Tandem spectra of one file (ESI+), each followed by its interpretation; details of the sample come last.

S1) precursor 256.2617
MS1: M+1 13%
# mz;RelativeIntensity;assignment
256.262;100;precursor
88.075;6;C4H10NO+ loss of C12H24
212.236;1;C14H30N+ loss of C2H4O
102.091;1;C5H12NO+ loss of C11H22
Tentative composition C16H34NO+. Confidence 0.80. RT = 86 s Collision energy 27.
Chance of each structure for C16H33NO [M+H]+: Palmitamide, CCCCCCCCCCCCCCCC(N)=O (12%); 4-Dodecylmorpholine, CCCCCCCCCCCCN1CCOCC1 (4%); something else (84%)

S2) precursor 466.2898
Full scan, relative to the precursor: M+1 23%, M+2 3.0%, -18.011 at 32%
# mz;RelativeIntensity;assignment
184.072;100;C5H15NO4P+
104.106;18;C5H14NO+
466.289;4;precursor
448.279;4;
86.096;3;
283.225;2;
Likely formula C22H44NO7P ([M+H]+, ion C22H45NO7P+). Class: Glycerophospholipids. Confidence 0.91. RT = 86 s Collision energy 27.

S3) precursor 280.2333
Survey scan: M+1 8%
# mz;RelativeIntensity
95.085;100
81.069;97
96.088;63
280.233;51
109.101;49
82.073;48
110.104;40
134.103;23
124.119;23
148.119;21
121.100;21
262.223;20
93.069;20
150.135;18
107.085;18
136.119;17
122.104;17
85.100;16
Tentative composition C18H31O2+. What was isolated is the M+1 isotope of that ion. Confidence 0.89. RT = 88 s Collision energy 27.

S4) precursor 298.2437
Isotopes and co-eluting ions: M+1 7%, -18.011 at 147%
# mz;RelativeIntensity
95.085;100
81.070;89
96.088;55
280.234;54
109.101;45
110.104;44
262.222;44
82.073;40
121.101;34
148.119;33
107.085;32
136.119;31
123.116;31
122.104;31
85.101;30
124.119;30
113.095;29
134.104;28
Tentative composition C18H33O3+. What was isolated is the M+1 isotope of that ion. Confidence 0.73. RT = 88 s Collision energy 27.

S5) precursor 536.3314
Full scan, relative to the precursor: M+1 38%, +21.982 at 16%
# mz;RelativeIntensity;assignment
184.072;100;C5H15NO4P+
104.106;19;C5H14NO+
536.330;9;precursor
200.039;8;
518.321;5;C26H49NO7P+ loss of H2O
86.096;3;
Tentatively the lipid LPC 18:2;O (C26H50NO8P, [M+H]+). Confidence 0.93. RT = 88 s Collision energy 27.

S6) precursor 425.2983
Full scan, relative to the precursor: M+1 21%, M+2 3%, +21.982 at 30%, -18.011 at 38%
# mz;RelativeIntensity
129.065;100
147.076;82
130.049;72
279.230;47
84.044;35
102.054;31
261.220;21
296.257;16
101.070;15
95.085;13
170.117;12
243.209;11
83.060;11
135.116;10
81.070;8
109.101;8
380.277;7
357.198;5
Small ions: 135.116 C10H15+, 130.049 C5H8NO3+, 109.101 C8H13+, 102.054 C4H8NO2+, 101.070 C4H9N2O+, 95.085 C7H11+, 84.044 C4H6NO+, 83.060 C4H7N2+, 81.070 C6H9+. Often a marker: 84.044 (glutamate or glutamine fragment); isomers are possible. RT = 89 s Collision energy 27.

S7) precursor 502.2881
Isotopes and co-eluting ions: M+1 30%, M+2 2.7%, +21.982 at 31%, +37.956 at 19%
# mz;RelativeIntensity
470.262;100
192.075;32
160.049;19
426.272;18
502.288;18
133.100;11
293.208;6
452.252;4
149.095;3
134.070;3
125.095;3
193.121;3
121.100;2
Precursor loses CH4O to 470.262. Small ions: 133.100 C10H13+. RT = 89 s Collision energy 27.

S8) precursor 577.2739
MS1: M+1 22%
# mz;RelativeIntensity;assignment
155.009;100;C3H8O5P+
335.256;67;C21H35O3+
261.219;62;C18H29O+
89.059;32;C4H9O2+
243.209;23;C18H27+
149.131;20;C11H17+
133.085;20;C6H13O3+
337.233;18;
95.085;17;C7H11+
121.100;15;C9H13+
98.984;14;H4O4P+
147.116;13;C11H15+
159.115;12;C12H15+
163.147;12;C12H19+
187.147;11;C14H19+
135.116;11;C10H15+
518.233;11;
317.061;10;
Tentative composition C27H46O11P+. Confidence 0.78. RT = 89 s Collision energy 27.

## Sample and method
Organism: Helicoverpa armigera
Instrument: Thermo Fusion Tribrid Orbitrap
Run details: material: whole larvae; method: positive mode; time: mid response (12-24 h); treatment: artificial diet (control); medium: artificial diet; sample source: Mid
Data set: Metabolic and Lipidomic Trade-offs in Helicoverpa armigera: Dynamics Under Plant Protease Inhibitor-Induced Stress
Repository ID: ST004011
